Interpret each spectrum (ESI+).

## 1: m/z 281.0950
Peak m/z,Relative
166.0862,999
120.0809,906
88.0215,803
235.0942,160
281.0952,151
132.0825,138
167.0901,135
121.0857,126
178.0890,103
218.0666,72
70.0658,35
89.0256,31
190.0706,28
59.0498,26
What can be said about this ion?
Tentatively 3-phenyl-2-(1,3-thiazolidine-4-carbonylamino)propanoic acid, O=C(O)C(Cc1ccccc1)NC(=O)C1CSCN1 or a related isomer (C13H16N2O3S, [M+H]+). Class: Carboxylic acids and derivatives. Estimated probability 0.70. It comes off at 2.1 min.
Possible structures for C13H16N2O3S [M+H]+ (probability): 3-phenyl-2-(1,3-thiazolidine-4-carbonylamino)propanoic acid, O=C(O)C(Cc1ccccc1)NC(=O)C1CSCN1 (70%) | something else (30%)
Peak formulas, by exact mass: m/z 88.0215 C3H6NS+ | m/z 120.0809 C8H10N+ | m/z 166.0862 C9H12NO2+ | m/z 281.0952 precursor

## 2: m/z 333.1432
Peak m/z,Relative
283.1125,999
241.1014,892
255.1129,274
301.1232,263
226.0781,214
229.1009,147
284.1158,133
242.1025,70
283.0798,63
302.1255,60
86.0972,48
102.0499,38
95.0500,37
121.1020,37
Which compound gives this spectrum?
Tentative composition C17H21N2O5+. A better scan would help confirm this. Much of the strong signal is not assigned to this ion. It comes off at 3.1 min.

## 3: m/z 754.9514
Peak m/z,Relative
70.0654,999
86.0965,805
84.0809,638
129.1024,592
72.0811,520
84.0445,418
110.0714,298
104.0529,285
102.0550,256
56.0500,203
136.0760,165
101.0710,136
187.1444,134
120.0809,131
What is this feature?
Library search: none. No confident formula. Low-mass fragments fit 120.0809 C8H10N+, 102.0550 C4H8NO2+, 101.0710 C4H9N2O+, 86.0965 C5H12N+, 84.0809 C5H10N+, 84.0445 C4H6NO+, 72.0811 C4H10N+, 70.0654 C4H8N+, 56.0500 C3H6N+. Commonly read as 86.0965 (leucine or isoleucine immonium), 84.0809 (lysine or pipecolate immonium), 84.0445 (glutamate or glutamine fragment), though other structures fit. It comes off at 3.2 min.

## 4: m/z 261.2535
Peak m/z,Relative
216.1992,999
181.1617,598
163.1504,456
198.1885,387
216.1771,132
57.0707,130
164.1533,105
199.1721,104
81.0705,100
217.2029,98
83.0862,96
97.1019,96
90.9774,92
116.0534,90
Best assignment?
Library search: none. No confident formula. Low-mass fragments fit 57.0707 C4H9+. It comes off at 3.5 min.

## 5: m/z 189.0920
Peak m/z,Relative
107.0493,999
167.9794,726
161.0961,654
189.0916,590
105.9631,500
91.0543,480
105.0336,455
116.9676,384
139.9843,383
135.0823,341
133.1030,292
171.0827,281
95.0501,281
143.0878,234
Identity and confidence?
Tentative composition C12H13O2+. Another ion of the same compound would help confirm this. It comes off at 3.6 min.

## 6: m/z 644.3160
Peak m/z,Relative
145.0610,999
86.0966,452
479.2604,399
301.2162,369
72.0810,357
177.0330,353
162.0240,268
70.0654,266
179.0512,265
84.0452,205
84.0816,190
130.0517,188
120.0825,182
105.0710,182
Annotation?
Likely formula C30H49N3O10S ([M+H]+, ion C30H50N3O10S+). Class: Carboxylic acids and derivatives. Estimated probability 0.88. It comes off at 3.8 min.
Possible structures for C30H49N3O10S [M+H]+ (probability): CCCCCC=CCC(O)C(C=CC(O)CC=CCCCC(=O)O)SCC(NC(=O)CCC(N)C(=O)O)C(=O)NCC(=O)O (42%) | hepoxilin A3-C (14R), CCCCCC(O)C(C=CC(O)CC=CCC=CCCCC(=O)O)SCC(NC(=O)CCC(N)C(=O)O)C(=O)NCC(=O)O (4%) | S-(Prostaglanding A1)-glutathione, CCCCCC(O)C=CC1C(SCC(NC(=O)CCC(N)C(=O)O)C(=O)NCC(=O)O)CC(=O)C1CCCCCCC(=O)O (4%) | 11,12-dihydro-(12R)-hydroxyleukotriene C4, CCCCCC=CCC(O)CC=CC=CC(SCC(NC(=O)CCC(N)C(=O)O)C(=O)NCC(=O)O)C(O)CCCC(=O)O (4%) | something else (46%)
Peak formulas, by exact mass: m/z 70.0654 C4H8N+ | m/z 72.0810 C4H10N+ | m/z 84.0452 C4H6NO+ | m/z 84.0816 C5H10N+ | m/z 86.0966 C5H12N+ | m/z 105.0710 C8H9+ | m/z 130.0517 C8H6N2+• | m/z 145.0610 C5H9N2O3+ | m/z 162.0240 C8H6N2S+• | m/z 179.0512 C8H9N3S+• | m/z 301.2162 C20H29O2+

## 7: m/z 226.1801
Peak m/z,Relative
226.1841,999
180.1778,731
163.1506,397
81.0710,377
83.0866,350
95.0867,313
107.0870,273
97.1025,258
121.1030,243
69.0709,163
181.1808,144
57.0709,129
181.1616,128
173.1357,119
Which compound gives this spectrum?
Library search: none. No confident formula. Low-mass fragments fit 95.0867 C7H11+, 83.0866 C6H11+, 81.0710 C6H9+, 69.0709 C5H9+, 57.0709 C4H9+. It comes off at 3.8 min.

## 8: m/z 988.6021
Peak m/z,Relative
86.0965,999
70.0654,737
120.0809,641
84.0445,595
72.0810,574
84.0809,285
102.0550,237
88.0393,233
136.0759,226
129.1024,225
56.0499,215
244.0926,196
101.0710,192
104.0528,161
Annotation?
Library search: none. No confident formula. Low-mass fragments fit 120.0809 C8H10N+, 102.0550 C4H8NO2+, 101.0710 C4H9N2O+, 88.0393 C3H6NO2+, 86.0965 C5H12N+, 84.0809 C5H10N+, 84.0445 C4H6NO+, 72.0810 C4H10N+, 70.0654 C4H8N+, 56.0499 C3H6N+. Commonly read as 120.0809 (phenylalanine immonium), 86.0965 (leucine or isoleucine immonium), 84.0809 (lysine or pipecolate immonium), though other structures fit. It comes off at 4.1 min.

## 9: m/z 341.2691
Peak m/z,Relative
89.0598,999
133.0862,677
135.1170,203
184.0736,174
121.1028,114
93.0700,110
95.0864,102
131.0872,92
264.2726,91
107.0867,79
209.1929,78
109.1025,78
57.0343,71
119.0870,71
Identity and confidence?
Tentatively 3-[(Z)-tetradec-9-enoyl]oxyhexanoic acid, CCCCC=CCCCCCCCC(=O)OC(CCC)CC(=O)O or a related isomer (C20H36O4, [M+H]+). Estimated probability 0.52. It comes off at 4.9 min.
Possible structures for C20H36O4 [M+H]+ (probability): 3-[(Z)-tetradec-9-enoyl]oxyhexanoic acid, CCCCC=CCCCCCCCC(=O)OC(CCC)CC(=O)O (19%) | something else (81%)
Peak formulas, by exact mass: m/z 57.0343 C3H5O+ | m/z 93.0700 C7H9+ | m/z 95.0864 C7H11+ | m/z 107.0867 C8H11+ | m/z 135.1170 C10H15+

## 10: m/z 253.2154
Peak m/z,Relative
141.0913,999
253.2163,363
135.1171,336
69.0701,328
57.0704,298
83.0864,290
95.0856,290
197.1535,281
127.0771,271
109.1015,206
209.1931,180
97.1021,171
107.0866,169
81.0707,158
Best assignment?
Likely formula C16H28O2 ([M+H]+, ion C16H29O2+). Estimated probability 0.76. It comes off at 5.0 min.
Peak formulas, by exact mass: m/z 57.0704 C4H9+ | m/z 69.0701 C5H9+ | m/z 81.0707 C6H9+ | m/z 83.0864 C6H11+ | m/z 95.0856 C7H11+ | m/z 97.1021 C7H13+ | m/z 107.0866 C8H11+ | m/z 109.1015 C8H13+ | m/z 135.1171 C10H15+ | m/z 141.0913 C8H13O2+ | m/z 197.1535 C12H21O2+ | m/z 253.2163 precursor

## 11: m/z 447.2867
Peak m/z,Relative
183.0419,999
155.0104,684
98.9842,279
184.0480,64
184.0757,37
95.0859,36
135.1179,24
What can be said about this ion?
Tentative composition C23H44O6P+. Another ion of the same compound would help confirm this. Estimated probability 0.66. It comes off at 5.0 min.
Peak formulas, by exact mass: m/z 98.9842 H4O4P+ | m/z 155.0104 C3H8O5P+ | m/z 183.0419 C5H12O5P+

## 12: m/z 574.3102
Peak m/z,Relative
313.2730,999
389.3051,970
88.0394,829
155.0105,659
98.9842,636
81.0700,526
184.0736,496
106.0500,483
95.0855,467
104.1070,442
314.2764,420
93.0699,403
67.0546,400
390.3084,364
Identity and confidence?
Tentatively the lipid LPS 22:4 (C28H48NO9P, [M+H]+). Estimated probability 0.64. It comes off at 5.3 min.
Peak formulas, by exact mass: m/z 67.0546 C5H7+ | m/z 81.0700 C6H9+ | m/z 88.0394 C3H6NO2+ | m/z 93.0699 C7H9+ | m/z 95.0855 C7H11+ | m/z 98.9842 H4O4P+ | m/z 104.1070 C5H14NO+ | m/z 106.0500 C3H8NO3+ | m/z 155.0105 C3H8O5P+ | m/z 184.0736 C5H15NO4P+ | m/z 313.2730 C19H37O3+ | m/z 389.3051 C25H41O3+

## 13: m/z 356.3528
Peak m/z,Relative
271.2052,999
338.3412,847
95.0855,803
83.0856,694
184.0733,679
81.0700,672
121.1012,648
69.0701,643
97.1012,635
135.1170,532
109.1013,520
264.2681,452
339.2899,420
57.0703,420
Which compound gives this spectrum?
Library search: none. No confident formula. Neutral losses: H2O to 338.3412. Low-mass fragments fit 135.1170 C10H15+, 121.1012 C9H13+, 109.1013 C8H13+, 97.1012 C7H13+, 95.0855 C7H11+, 83.0856 C6H11+, 81.0700 C6H9+, 69.0701 C5H9+, 57.0703 C4H9+. It comes off at 5.7 min.

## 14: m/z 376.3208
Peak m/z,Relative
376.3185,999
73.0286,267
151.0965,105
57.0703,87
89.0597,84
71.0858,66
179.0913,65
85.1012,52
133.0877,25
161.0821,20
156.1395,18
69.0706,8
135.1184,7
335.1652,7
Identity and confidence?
Tentative composition C22H43NNaO2+. Another ion of the same compound would help confirm this. Estimated probability 0.85. It comes off at 5.8 min.
Peak formulas, by exact mass: m/z 57.0703 C4H9+ | m/z 71.0858 C5H11+ | m/z 73.0286 C3H5O2+ | m/z 85.1012 C6H13+ | m/z 156.1395 C9H18NO+ | m/z 376.3185 precursor

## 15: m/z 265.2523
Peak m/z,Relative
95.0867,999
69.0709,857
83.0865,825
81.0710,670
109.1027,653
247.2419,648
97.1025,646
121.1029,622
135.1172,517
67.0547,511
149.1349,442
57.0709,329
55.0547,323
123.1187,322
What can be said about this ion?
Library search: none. Formula candidates: C18H33O+ (score 0.93, explains 62%). If C18H33O+: assigned ions: 247.2419 C18H31+, 135.1172 C10H15+, 95.0867 C7H11+, 83.0865 C6H11+, 81.0710 C6H9+, 69.0709 C5H9+, 67.0547 C5H7+, 57.0709 C4H9+, 55.0547 C4H7+. Neutral losses: H2O to 247.2419. It comes off at 5.9 min.

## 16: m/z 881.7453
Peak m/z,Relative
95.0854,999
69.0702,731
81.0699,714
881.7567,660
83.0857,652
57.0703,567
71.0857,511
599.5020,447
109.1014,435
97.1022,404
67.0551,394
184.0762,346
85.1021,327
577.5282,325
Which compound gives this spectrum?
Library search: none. No confident formula. Low-mass fragments fit 109.1014 C8H13+, 97.1022 C7H13+, 95.0854 C7H11+, 85.1021 C6H13+, 83.0857 C6H11+, 81.0699 C6H9+, 71.0857 C5H11+, 69.0702 C5H9+, 67.0551 C5H7+, 57.0703 C4H9+. It comes off at 6.0 min.

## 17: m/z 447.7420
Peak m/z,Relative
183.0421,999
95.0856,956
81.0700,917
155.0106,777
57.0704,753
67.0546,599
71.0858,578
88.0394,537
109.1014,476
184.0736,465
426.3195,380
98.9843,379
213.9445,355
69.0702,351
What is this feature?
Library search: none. No confident formula. Low-mass fragments fit 109.1014 C8H13+, 95.0856 C7H11+, 88.0394 C3H6NO2+, 81.0700 C6H9+, 71.0858 C5H11+, 69.0702 C5H9+, 67.0546 C5H7+, 57.0704 C4H9+. It comes off at 7.8 min.

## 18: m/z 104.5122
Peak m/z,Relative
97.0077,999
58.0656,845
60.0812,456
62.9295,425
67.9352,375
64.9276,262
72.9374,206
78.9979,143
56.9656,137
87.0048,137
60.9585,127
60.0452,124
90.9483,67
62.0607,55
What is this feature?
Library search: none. No confident formula. It comes off at 8.3 min.

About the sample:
Organism: Mus musculus
Mass spectrometer: Q-Exactive
Preparation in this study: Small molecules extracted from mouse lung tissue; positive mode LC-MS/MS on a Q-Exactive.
Setting: On counter
Method: positive mode LC-MS/MS, Q-Exactive
Time: 6 weeks
Medium: high-fat diet
Latitude and longitude as deposited: 32.84 N, 117.26 W
Genotype: LDLR knockout
Treatment: air control
Material: lung tissue
Data set: Mouse Lung Tissue Extract
Keywords: Mouse, Lung
MassIVE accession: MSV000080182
